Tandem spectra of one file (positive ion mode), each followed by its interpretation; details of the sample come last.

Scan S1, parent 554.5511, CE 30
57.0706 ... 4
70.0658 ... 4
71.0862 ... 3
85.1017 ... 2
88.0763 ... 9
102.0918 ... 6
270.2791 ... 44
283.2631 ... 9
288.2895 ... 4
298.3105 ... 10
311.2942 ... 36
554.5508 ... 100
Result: Ion formula C35H72NO3+; adduct and structure open.

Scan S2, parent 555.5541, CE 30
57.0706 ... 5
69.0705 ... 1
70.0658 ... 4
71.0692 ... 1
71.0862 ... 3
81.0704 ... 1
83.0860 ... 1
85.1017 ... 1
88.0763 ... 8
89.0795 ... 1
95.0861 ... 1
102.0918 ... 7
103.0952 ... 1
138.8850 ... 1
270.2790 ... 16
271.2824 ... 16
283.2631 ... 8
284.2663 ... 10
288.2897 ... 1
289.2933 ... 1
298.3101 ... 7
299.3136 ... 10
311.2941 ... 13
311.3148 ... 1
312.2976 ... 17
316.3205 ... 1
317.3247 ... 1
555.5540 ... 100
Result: Ion formula C35H72NO3+; adduct and structure open. The selected precursor is its M+1 isotope peak.

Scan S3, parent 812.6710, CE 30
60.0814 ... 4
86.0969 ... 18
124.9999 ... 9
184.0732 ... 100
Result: Likely the lipid SM 42:3;O2 (C47H91N2O6P, [M+H]+). The selected precursor is its M+1 isotope peak.

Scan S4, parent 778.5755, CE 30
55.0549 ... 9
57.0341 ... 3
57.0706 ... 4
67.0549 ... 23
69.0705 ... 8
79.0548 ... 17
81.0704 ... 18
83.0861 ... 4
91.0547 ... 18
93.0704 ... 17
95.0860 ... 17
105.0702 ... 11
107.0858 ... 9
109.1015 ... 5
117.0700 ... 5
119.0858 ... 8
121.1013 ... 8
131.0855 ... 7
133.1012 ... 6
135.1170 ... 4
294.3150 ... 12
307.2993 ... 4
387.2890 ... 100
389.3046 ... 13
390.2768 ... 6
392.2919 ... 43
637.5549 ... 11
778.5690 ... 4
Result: Ion formula C45H81NO7P+; adduct and structure open.

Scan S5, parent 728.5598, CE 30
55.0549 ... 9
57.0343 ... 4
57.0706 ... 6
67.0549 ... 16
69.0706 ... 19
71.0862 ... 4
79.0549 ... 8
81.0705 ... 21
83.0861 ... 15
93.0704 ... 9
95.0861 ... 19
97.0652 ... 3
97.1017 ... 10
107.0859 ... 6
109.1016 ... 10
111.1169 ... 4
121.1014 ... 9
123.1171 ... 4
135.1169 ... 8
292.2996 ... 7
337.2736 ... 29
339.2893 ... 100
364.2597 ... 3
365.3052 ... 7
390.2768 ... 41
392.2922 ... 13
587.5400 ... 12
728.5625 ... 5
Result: Ion formula C41H79NO7P+; adduct and structure open. Class: Glycerophospholipids.
Fragment ions: m/z 55.0549 C4H7+; m/z 57.0343 C3H5O+; m/z 57.0706 C4H9+; m/z 67.0549 C5H7+; m/z 69.0706 C5H9+; m/z 71.0862 C5H11+; m/z 79.0549 C6H7+; m/z 81.0705 C6H9+; m/z 83.0861 C6H11+; m/z 93.0704 C7H9+; m/z 95.0861 C7H11+; m/z 97.1017 C7H13+; m/z 107.0859 C8H11+; m/z 109.1016 C8H13+; m/z 121.1014 C9H13+; m/z 123.1171 C9H15+; m/z 135.1169 C10H15+; m/z 365.3052 C23H41O3+; m/z 390.2768 C24H38O4+•; m/z 587.5400 C39H71O3+; m/z 728.5625 C41H79NO7P+ precursor

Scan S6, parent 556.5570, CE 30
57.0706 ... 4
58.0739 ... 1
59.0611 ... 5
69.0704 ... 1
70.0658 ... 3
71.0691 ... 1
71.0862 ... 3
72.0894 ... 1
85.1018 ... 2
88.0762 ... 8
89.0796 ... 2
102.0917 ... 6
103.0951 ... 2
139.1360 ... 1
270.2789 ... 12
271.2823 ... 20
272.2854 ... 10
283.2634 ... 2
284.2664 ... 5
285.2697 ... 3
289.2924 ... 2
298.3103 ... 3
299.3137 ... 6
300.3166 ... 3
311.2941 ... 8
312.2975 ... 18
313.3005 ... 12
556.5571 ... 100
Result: Ion formula probably C35H72NO3+. The selected precursor is its M+2 isotope peak.

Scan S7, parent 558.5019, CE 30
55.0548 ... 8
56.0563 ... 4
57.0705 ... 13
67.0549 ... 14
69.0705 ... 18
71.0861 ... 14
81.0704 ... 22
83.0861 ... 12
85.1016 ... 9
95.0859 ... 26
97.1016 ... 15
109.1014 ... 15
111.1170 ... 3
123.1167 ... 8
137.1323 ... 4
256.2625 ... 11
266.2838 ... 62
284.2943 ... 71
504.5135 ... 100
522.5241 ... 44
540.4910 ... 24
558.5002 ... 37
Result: Small ions: 109.1014 C8H13+, 97.1016 C7H13+, 95.0859 C7H11+, 85.1016 C6H13+, 83.0861 C6H11+, 81.0704 C6H9+, 71.0861 C5H11+, 69.0705 C5H9+, 67.0549 C5H7+, 57.0705 C4H9+, 55.0548 C4H7+.

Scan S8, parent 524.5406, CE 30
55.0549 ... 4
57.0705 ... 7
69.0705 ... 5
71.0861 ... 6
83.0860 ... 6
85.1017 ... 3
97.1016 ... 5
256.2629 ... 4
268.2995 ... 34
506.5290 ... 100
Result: Ion formula C34H70NO2+; adduct and structure open.

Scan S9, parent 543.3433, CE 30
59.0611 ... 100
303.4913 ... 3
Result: Ion formula C31H47N2O6+; adduct and structure open. Another ion of the same compound would help confirm this.
Fragment ions: m/z 59.0611 C2H7N2+

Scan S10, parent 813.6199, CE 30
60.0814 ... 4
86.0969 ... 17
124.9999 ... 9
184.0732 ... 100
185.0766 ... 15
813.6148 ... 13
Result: Likely the lipid PC 38:3 (C46H86NO8P, [M+H]+). The selected precursor is its M+1 isotope peak.

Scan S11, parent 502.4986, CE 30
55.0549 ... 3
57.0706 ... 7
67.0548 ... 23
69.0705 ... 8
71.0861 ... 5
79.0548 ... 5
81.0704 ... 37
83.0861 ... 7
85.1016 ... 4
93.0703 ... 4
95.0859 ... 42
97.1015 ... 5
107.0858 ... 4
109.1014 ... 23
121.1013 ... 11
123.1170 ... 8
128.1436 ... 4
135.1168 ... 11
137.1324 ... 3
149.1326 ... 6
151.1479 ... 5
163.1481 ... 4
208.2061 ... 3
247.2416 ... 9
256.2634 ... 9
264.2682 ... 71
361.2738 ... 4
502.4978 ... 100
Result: Ion formula probably C34H64NO+.
Fragment ions: m/z 55.0549 C4H7+; m/z 57.0706 C4H9+; m/z 67.0548 C5H7+; m/z 69.0705 C5H9+; m/z 71.0861 C5H11+; m/z 79.0548 C6H7+; m/z 81.0704 C6H9+; m/z 83.0861 C6H11+; m/z 85.1016 C6H13+; m/z 93.0703 C7H9+; m/z 95.0859 C7H11+; m/z 97.1015 C7H13+; m/z 107.0858 C8H11+; m/z 109.1014 C8H13+; m/z 121.1013 C9H13+; m/z 123.1170 C9H15+; m/z 128.1436 C8H18N+; m/z 135.1168 C10H15+; m/z 137.1324 C10H17+; m/z 149.1326 C11H17+; m/z 151.1479 C11H19+; m/z 163.1481 C12H19+; m/z 502.4978 C34H64NO+ precursor

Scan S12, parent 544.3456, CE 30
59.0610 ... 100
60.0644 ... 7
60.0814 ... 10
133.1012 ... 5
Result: Ranked ion formulas (unconfirmed): C35H47ClN3+ (score 0.09, explains 54%). Small ions: 60.0814 C3H10N+, 59.0610 C2H7N2+.

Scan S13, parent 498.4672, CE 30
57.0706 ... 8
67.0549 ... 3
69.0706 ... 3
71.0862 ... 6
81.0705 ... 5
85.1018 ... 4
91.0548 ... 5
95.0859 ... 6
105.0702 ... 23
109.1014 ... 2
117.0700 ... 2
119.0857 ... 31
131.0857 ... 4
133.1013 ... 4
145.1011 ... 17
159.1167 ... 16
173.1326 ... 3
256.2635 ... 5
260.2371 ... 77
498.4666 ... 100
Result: Ion formula probably C34H60NO+.
Fragment ions: m/z 57.0706 C4H9+; m/z 67.0549 C5H7+; m/z 69.0706 C5H9+; m/z 71.0862 C5H11+; m/z 81.0705 C6H9+; m/z 85.1018 C6H13+; m/z 91.0548 C7H7+; m/z 95.0859 C7H11+; m/z 105.0702 C8H9+; m/z 119.0857 C9H11+; m/z 131.0857 C10H11+; m/z 133.1013 C10H13+; m/z 145.1011 C11H13+; m/z 159.1167 C12H15+; m/z 256.2635 C16H34NO+; m/z 498.4666 C34H60NO+ precursor

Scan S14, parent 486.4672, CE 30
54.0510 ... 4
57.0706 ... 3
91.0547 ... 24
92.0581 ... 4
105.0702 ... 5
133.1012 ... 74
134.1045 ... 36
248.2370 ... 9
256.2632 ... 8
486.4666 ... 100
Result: Ion formula probably C33H60NO+.
Fragment ions: m/z 57.0706 C4H9+; m/z 91.0547 C7H7+; m/z 105.0702 C8H9+; m/z 133.1012 C10H13+; m/z 486.4666 C33H60NO+ precursor

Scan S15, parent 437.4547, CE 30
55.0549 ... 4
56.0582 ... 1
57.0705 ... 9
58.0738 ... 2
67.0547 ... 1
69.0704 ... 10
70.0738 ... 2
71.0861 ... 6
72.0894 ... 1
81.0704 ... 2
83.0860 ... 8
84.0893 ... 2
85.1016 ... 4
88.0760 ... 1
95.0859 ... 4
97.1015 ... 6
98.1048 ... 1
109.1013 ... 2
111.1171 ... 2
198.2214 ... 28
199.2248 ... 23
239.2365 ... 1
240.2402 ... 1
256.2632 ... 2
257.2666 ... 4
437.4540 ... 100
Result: Ion formula C29H58NO+; adduct and structure open. The selected precursor is its M+1 isotope peak.

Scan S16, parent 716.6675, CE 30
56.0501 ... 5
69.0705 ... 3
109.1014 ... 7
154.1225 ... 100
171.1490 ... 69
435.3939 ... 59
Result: Small ions: 109.1014 C8H13+, 56.0501 C3H6N+.

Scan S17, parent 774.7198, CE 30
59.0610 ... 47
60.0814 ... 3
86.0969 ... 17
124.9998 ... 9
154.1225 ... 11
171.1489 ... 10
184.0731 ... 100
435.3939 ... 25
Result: Small ions: 86.0969 C5H12N+, 59.0610 C2H7N2+.

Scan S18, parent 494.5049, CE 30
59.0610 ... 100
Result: Ranked ion formulas (unconfirmed): C31H64N3O+ (score 0.36, explains 55%). Small ions: 59.0610 C2H7N2+.

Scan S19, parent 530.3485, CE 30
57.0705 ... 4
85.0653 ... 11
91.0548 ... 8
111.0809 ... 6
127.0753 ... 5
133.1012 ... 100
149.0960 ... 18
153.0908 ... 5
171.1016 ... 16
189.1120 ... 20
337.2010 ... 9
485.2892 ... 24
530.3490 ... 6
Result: Likely formula C31H44O6 ([M+NH4]+, ion C31H48NO6+). Class: Benzene and substituted derivatives.
Fragment ions: m/z 57.0705 C4H9+; m/z 85.0653 C5H9O+; m/z 91.0548 C7H7+; m/z 111.0809 C7H11O+; m/z 127.0753 C7H11O2+; m/z 133.1012 C10H13+; m/z 149.0960 C10H13O+; m/z 153.0908 C9H13O2+; m/z 171.1016 C9H15O3+; m/z 189.1120 C9H17O4+; m/z 530.3490 C31H48NO6+ precursor
